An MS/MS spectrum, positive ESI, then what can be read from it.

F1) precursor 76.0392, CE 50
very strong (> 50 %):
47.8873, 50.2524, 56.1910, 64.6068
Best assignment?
Tentative composition C2H6NO2+. This scan alone may not settle the call. Some main peaks are unassigned, so the spectrum may be mixed. tR 0.2 min.

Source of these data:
Instrument: Thermo Orbitrap Exploris 240
Run type: blank
Sample: material: Bacterial cells
Title: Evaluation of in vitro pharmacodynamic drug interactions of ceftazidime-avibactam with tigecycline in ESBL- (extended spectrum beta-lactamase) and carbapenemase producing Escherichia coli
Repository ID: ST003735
